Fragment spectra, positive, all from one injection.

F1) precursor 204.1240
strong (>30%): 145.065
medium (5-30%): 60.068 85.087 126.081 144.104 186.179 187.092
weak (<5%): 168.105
Best ion formula, uncertain: C9H18NO4+. Much of the strong signal is not assigned to this ion. RT 2.4 min.

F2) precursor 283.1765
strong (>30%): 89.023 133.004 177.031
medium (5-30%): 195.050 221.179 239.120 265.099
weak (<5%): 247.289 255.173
Ion formula C12H27O7+; adduct and structure open. A better scan would help confirm this. Much of the strong signal is not assigned to this ion. RT 2.4 min.

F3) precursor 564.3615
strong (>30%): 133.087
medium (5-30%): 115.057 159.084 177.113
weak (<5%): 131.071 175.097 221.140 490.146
Likely dodecaethylene glycol, OCCOCCOCCOCCOCCOCCOCCOCCOCCOCCOCCOCCO (C24H50O13, [M+NH4]+). A better scan would help confirm this. RT 2.4 min.
Possible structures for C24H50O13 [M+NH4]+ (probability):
- dodecaethylene glycol, OCCOCCOCCOCCOCCOCCOCCOCCOCCOCCOCCOCCO, p=72%
- OCCOCCOCCOCCOCCOCCCCOCCOCCOCCOCCOCCOO, p=3%
- something else, p=25%
Peak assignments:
- 177.113 = C8H17O4+ from *CCOCCOCCOCCO
- 133.087 = C6H13O3+ from *CCOCCOCCO

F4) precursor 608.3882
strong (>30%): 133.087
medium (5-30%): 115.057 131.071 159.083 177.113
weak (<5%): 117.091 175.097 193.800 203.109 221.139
Likely HO-PEG13-OH, OCCOCCOCCOCCOCCOCCOCCOCCOCCOCCOCCOCCOCCO (C26H54O14, [M+NH4]+). A better scan would help confirm this. RT 2.4 min.
Possible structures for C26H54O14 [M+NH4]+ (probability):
- HO-PEG13-OH, OCCOCCOCCOCCOCCOCCOCCOCCOCCOCCOCCOCCOCCO, p=73%
- something else, p=27%
Peak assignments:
- 221.139 = C10H21O5+ from *CCOCCOCCOCCOCCO
- 177.113 = C8H17O4+ from *CCOCCOCCOCCO
- 133.087 = C6H13O3+ from *CCOCCOCCO
- 131.071 = C6H11O3+
- 117.091 = C6H13O2+

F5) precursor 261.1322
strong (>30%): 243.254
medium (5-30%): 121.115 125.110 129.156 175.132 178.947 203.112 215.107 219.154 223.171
Ion formula C10H22NaO6+; adduct and structure open. This ion alone may not settle the call. Much of the strong signal is not assigned to this ion. RT 2.4 min.

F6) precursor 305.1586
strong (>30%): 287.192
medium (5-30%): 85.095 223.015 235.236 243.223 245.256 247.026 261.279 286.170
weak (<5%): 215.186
Ion formula C12H26NaO7+; adduct and structure open. This ion alone may not settle the call. Much of the strong signal is not assigned to this ion. RT 2.5 min.

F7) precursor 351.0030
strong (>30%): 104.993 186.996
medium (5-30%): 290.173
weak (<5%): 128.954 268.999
Probably not a sample metabolite as such: salt cluster ion, C8H12O8Na5+. RT 2.5 min.

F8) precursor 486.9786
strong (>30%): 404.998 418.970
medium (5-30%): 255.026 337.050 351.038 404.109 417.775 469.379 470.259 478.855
Probably not a sample metabolite as such: salt cluster ion, C10H12O10F3Na6+. A better scan would help confirm this. RT 2.5 min.

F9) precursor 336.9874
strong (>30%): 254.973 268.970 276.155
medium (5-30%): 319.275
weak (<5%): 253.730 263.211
Reads as inorganic or metal-containing ion. A better scan would help confirm this. RT 2.5 min.

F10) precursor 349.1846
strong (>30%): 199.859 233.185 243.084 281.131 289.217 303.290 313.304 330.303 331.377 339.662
Ion formula C14H30NaO8+; adduct and structure open. This ion alone may not settle the call. Much of the strong signal is not assigned to this ion. RT 2.6 min.

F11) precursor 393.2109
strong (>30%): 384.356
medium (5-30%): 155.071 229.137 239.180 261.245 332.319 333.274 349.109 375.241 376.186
Ion formula C16H34NaO9+; adduct and structure open. This ion alone may not settle the call. Much of the strong signal is not assigned to this ion. RT 2.6 min.

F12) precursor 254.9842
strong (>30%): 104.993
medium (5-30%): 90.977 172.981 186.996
Probably not a sample metabolite as such: salt cluster ion, C5H7O6Na4+. RT 2.6 min.

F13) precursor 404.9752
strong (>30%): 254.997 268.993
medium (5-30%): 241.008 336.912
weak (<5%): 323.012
Probably not a sample metabolite as such: salt cluster ion, C8H9O8F3Na5+. A better scan would help confirm this. RT 2.6 min.

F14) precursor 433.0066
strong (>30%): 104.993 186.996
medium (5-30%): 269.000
Probably not a sample metabolite as such: salt cluster ion, C10H15O10Na6+. RT 2.7 min.

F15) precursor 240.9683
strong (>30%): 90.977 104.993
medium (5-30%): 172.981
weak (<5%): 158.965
Probably not a sample metabolite as such: salt cluster ion, C4H5O6Na4+. RT 2.7 min.

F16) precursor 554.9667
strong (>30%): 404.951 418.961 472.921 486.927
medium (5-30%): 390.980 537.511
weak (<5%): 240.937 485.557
Reads as inorganic or metal-containing ion. RT 2.8 min.

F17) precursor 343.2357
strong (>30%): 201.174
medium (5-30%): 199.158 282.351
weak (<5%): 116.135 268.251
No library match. Formula candidates: C16H31N4O4+ (score 0.10, explains 47%). RT 2.9 min.

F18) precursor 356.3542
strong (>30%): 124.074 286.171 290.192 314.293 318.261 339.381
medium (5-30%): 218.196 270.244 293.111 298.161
Best ion formula, uncertain: C22H46NO2+. Much of the strong signal is not assigned to this ion. RT 2.9 min.

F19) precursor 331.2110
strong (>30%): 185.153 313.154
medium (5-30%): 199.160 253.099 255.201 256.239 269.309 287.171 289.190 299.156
Best ion formula, uncertain: C15H32NaO6+. This ion alone may not settle the call. Much of the strong signal is not assigned to this ion. RT 2.9 min.

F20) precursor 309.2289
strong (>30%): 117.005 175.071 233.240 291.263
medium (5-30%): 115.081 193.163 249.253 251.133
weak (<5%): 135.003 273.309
Best ion formula, uncertain: C15H33O6+. A better scan would help confirm this. Much of the strong signal is not assigned to this ion. RT 3.0 min.

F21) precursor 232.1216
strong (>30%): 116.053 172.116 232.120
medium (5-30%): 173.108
Best ion formula, uncertain: C11H22NS2+. RT 3.1 min.
Peak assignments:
- 232.120 = C11H22NS2+ (precursor)
- 172.116 = C9H18NS+ (C2H4S lost)
- 116.053 = C5H10NS+ (C6H12S lost)

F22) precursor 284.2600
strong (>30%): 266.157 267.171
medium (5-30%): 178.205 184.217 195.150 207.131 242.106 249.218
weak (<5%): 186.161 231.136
Best ion formula, uncertain: C17H34NO2+. A better scan would help confirm this. Much of the strong signal is not assigned to this ion. RT 3.1 min.

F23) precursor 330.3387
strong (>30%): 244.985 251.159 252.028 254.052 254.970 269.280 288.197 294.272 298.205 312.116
Best ion formula, uncertain: C20H44NO2+. A better scan would help confirm this. Much of the strong signal is not assigned to this ion. RT 3.1 min.

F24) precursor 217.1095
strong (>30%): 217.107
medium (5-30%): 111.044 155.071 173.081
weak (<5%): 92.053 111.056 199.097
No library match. No confident formula. Low-mass fragments fit 155.071 C8H11O3+, 111.056 C5H7N2O+. RT 3.2 min.

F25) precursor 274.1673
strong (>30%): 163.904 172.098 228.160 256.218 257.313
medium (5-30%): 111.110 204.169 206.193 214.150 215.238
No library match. No confident formula. Low-mass fragments fit 172.098 C8H14NO3+. RT 3.2 min.

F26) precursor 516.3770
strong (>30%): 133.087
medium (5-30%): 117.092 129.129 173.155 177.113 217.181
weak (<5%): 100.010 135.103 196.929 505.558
Tentatively CCCCCCOCCOCCOCCOCCOCCOCCOCCOCCOCCO (C24H50O10, [M+NH4]+). RT 3.4 min.
Possible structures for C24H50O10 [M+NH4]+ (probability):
- CCCCCCOCCOCCOCCOCCOCCOCCOCCOCCOCCO, p=61%
- CCC(C)CCOCCOCCOCCOCCOCCOCCOCCOCCOCCO (in silico), p=3%
- something else, p=36%
Peak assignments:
- 217.181 = C12H25O3+
- 177.113 = C8H17O4+
- 173.155 = C10H21O2+
- 133.087 = C6H13O3+
- 117.092 = C6H13O2+

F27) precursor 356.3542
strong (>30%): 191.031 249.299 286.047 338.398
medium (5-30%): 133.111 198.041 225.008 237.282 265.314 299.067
Best ion formula, uncertain: C22H46NO2+. Much of the strong signal is not assigned to this ion. RT 3.5 min.

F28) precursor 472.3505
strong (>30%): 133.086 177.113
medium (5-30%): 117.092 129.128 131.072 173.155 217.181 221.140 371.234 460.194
Tentatively CCCCCCOCCOCCOCCOCCOCCOCCOCCOCCO (C22H46O9, [M+NH4]+). RT 3.5 min.
Possible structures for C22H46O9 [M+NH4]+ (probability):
- CCCCCCOCCOCCOCCOCCOCCOCCOCCOCCO, p=63%
- CCC(C)CCOCCOCCOCCOCCOCCOCCOCCOCCO, p=8%
- something else, p=29%
Peak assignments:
- 221.140 = C10H21O5+
- 217.181 = C12H25O3+
- 177.113 = C8H17O4+
- 173.155 = C10H21O2+
- 133.086 = C6H13O3+
- 131.072 = C6H11O3+
- 129.128 = C8H17O+
- 117.092 = C6H13O2+

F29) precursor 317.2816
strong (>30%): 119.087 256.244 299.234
Ion formula C17H37N2O3+; adduct and structure open. A better scan would help confirm this. Much of the strong signal is not assigned to this ion. RT 3.6 min.

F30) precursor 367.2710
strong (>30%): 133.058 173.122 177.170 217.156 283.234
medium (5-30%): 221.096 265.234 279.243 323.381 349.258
Ion formula C18H39O7+; adduct and structure open. A better scan would help confirm this. Much of the strong signal is not assigned to this ion. RT 3.6 min.

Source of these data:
Organism: Homo sapiens
MS platform: LTQ Orbitrap Velos
Study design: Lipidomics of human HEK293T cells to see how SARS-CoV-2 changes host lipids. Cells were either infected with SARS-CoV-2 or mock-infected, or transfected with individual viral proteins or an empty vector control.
Treatment: viral protein NSP13 plasmid
Strain: HEK293T
Time: 48 h
Material: cells
Study: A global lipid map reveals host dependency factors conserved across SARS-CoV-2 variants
